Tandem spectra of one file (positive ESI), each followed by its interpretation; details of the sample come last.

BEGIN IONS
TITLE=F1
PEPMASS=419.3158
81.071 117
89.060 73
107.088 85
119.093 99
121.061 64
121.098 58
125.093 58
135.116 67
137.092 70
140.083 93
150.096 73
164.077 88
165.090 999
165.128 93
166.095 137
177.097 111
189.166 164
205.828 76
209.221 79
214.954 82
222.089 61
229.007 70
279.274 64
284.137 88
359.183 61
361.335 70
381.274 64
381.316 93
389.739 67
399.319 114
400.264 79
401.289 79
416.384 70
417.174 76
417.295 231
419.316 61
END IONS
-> C26H43O4+; most likely C26H42O4 as [M+H]+. No structure assigned. Likely class: Prenol lipids. It comes off at 7.0 min.
Chance of each structure for C26H42O4 [M+H]+: 11'-Carboxy-alpha-chromanol, Cc1c(C)c2c(c(C)c1O)CCC(C)(CCCC(C)CCCC(C)CCC(=O)O)O2 38% | something else 62%
Peaks: 419.316: C26H43O4+ precursor | 165.090: C10H13O2+ | 135.116: C10H15+

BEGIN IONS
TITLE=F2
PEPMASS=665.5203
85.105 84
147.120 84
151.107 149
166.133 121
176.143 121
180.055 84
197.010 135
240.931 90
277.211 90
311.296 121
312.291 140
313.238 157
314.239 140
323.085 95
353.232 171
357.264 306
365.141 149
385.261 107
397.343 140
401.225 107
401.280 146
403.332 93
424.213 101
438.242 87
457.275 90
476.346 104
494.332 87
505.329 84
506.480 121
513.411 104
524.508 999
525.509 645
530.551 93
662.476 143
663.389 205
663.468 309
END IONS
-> Ion formula C35H74N2O7P+; adduct and structure open. A better scan would help confirm this. It comes off at 8.0 min.

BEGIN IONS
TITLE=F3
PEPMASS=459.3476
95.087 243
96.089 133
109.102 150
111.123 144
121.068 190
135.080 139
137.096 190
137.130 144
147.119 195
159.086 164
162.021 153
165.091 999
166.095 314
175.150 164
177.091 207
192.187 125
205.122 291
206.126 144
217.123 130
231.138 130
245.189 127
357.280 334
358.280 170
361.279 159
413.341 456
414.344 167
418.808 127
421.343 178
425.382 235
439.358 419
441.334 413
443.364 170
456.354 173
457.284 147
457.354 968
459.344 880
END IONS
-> Ion formula C29H47O4+; adduct and structure open. It comes off at 7.2 min.

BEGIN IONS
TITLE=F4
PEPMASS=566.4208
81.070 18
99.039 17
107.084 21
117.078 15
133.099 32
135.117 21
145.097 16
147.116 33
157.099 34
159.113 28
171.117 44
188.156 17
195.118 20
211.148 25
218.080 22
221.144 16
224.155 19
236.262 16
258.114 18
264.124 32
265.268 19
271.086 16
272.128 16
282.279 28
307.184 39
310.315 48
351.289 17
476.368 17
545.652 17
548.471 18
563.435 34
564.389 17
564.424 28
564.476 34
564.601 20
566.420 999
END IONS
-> Ion formula probably C36H56NO4+. A better scan would help confirm this. It comes off at 8.4 min.

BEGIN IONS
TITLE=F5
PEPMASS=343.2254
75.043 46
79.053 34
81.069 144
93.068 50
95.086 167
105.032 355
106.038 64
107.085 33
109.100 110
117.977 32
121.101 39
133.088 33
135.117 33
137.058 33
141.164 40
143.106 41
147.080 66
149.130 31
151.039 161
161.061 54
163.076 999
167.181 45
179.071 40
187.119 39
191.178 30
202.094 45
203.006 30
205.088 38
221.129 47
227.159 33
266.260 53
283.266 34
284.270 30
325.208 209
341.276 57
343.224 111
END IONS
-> Ion formula C22H31O3+; adduct and structure open. A better scan would help confirm this. It comes off at 7.2 min.
Chance of each structure for C22H30O3 [M+H]+: siccanin, Cc1cc(O)c2c(c1)OC1(C)CCC3C(C)(C)CCCC34COC2C14 20% | C=CCC=CCC=CCCCCCCCc1cccc(O)c1C(=O)O 3% | something else 77%
Peaks: 343.224: C22H31O3+ precursor | 163.076: C10H11O2+ | 151.039: C8H7O3+ | 147.080: C10H11O+ | 143.106: C8H15O2+ | 141.164: C10H21+ | 95.086: C7H11+ | 81.069: C6H9+ | 75.043: C3H7O2+

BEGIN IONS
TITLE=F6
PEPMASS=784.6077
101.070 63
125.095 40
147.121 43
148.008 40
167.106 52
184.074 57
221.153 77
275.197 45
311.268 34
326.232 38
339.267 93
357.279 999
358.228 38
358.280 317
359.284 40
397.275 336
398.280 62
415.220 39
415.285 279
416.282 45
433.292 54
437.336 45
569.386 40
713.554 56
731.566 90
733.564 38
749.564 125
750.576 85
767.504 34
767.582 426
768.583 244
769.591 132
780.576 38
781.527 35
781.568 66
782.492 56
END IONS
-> Ion formula probably C48H82NO7+. A better scan would help confirm this. It comes off at 8.1 min.
Peaks: 767.582: C48H79O7+ | 415.285: C26H39O4+ | 397.275: C29H35N+• | 357.279: C24H37O2+ | 339.267: C24H35O+ | 221.153: C14H21O2+ | 167.106: C10H15O2+ | 125.095: C8H13O+

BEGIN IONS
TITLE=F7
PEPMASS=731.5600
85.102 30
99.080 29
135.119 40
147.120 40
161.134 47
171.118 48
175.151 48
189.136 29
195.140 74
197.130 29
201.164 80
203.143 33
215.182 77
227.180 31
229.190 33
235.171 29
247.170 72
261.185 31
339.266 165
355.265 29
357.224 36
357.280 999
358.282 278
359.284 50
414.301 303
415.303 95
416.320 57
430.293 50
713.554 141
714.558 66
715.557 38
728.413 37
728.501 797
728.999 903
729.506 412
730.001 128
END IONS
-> Ion formula probably C48H75O5+. Much of the strong signal is not assigned to this ion. It comes off at 8.2 min.

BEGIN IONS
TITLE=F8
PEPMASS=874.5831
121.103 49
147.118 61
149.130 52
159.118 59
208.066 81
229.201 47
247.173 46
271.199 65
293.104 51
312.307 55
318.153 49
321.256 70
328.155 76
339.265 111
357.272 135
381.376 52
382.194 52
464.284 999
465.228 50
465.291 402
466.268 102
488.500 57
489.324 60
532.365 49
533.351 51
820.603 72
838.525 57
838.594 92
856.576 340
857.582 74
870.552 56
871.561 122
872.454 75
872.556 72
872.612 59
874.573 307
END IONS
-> C50H84NO9S+; most likely C50H83NO9S as [M+H]+. No structure assigned. Likely class: Steroids and steroid derivatives. A better scan would help confirm this. It comes off at 7.4 min.
Chance of each structure for C50H83NO9S [M+H]+: CC(CCC(=O)OC1CCC2(C)C(C1)CC(O)C1C2CCC2(C)C(C(C)CCC(=O)NCCS(=O)(=O)O)CCC12)C1CCC2C3C(O)CC4CC(O)CCC4(C)C3CCC12C 16% | CC(CCC(=O)OC1CCC2(C)C(CCC3C2CC(O)C2(C)C(C(C)CCC(=O)NCCS(=O)(=O)O)CCC32)C1)C1CCC2C3C(O)CC4CC(O)CCC4(C)C3CCC12C 15% | CC(CCC(=O)OC1CC2CC(O)CCC2(C)C2CCC3(C)C(C(C)CCC(=O)NCCS(=O)(=O)O)CCC3C12)C1CCC2C3C(O)CC4CC(O)CCC4(C)C3CCC12C 3% | something else 66%
Peaks: 856.576: C50H82NO8S+ | 533.351: C28H53O7S+ | 532.365: C28H54NO6S+ | 489.324: C26H49O6S+ | 466.268: C33H38S+• | 465.228: C28H33O6+ | 318.153: C18H24NO2S+ | 247.173: C13H27O2S+

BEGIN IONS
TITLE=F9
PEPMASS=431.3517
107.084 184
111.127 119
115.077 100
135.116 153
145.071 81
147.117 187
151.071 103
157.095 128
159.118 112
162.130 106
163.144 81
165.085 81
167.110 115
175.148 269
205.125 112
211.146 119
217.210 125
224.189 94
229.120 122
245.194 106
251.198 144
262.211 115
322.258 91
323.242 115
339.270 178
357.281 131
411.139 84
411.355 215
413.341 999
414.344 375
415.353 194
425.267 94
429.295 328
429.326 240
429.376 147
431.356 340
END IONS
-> Ion formula C28H47O3+; adduct and structure open. It comes off at 7.2 min.

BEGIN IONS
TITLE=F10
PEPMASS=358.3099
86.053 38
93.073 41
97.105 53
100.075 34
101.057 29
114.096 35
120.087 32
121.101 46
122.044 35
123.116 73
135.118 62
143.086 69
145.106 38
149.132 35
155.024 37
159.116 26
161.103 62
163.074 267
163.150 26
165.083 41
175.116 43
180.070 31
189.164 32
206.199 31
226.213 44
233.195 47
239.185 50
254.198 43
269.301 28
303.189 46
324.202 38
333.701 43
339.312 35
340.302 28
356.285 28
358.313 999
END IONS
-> Small ions: 159.116 C12H15+, 149.132 C11H17+, 121.101 C9H13+. It comes off at 7.4 min.

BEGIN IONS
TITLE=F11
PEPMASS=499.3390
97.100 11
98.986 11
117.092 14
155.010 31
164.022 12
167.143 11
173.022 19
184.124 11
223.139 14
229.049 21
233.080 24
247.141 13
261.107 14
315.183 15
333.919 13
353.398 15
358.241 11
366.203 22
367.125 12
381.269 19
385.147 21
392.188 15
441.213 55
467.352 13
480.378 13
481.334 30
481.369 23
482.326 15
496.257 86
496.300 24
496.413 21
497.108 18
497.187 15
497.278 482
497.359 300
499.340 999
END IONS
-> Ion formula probably C29H48NaO5+. Another ion of the same compound would help confirm this. It comes off at 7.2 min.

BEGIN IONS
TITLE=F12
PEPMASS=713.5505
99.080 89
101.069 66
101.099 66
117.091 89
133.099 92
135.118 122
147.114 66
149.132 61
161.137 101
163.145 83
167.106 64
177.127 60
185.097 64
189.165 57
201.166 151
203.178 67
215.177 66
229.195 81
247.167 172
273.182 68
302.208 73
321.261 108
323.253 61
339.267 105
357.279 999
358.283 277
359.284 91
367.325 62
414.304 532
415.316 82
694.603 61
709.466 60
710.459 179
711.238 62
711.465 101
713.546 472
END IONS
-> Possibly a dimer of the ion at 357.279. Small ions: 149.132 C11H17+, 117.091 C6H13O2+. It comes off at 8.2 min.

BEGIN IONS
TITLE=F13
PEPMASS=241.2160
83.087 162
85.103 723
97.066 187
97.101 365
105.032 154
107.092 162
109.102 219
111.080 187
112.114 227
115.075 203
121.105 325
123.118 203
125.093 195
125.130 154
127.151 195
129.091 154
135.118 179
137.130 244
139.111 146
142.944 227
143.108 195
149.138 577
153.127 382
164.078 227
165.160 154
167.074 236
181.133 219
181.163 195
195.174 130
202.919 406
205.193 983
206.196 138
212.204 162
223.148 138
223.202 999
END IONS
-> Losses from the precursor: C2H6O to 195.174. Small ions: 153.127 C10H17O+, 129.091 C7H13O2+, 115.075 C6H11O2+, 97.101 C7H13+. It comes off at 6.9 min.

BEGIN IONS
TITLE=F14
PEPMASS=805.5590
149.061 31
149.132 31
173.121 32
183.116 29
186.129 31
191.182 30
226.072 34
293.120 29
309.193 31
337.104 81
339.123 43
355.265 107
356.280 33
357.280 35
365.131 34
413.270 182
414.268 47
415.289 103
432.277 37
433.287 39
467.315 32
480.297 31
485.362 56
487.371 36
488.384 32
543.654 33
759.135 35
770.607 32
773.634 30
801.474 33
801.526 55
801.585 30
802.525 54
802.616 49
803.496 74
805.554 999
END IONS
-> Ion formula probably C48H78NaO8+. Another ion of the same compound would help confirm this. It comes off at 7.4 min.

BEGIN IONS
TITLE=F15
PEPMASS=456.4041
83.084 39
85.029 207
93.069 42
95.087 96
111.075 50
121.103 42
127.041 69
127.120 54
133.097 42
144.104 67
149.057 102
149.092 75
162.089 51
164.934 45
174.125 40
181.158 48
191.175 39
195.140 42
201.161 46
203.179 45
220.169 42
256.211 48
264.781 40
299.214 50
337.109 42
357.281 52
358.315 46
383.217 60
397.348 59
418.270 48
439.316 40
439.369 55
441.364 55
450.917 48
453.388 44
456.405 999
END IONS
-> Ion formula probably C27H54NO4+. It comes off at 7.4 min.

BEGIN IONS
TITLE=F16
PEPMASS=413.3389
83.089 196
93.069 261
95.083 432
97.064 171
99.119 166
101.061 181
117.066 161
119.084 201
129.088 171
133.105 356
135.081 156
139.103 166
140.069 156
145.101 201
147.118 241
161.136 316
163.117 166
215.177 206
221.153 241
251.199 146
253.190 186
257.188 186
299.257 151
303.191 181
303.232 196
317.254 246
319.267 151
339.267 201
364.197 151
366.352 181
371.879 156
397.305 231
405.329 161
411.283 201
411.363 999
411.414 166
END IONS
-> Small ions: 145.101 C11H13+, 135.081 C9H11O+, 97.064 C6H9O+. It comes off at 7.2 min.

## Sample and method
Source: Homo sapiens
Mass spectrometer: maXis
Run details: material: feces
Data set: Danone fermentation study
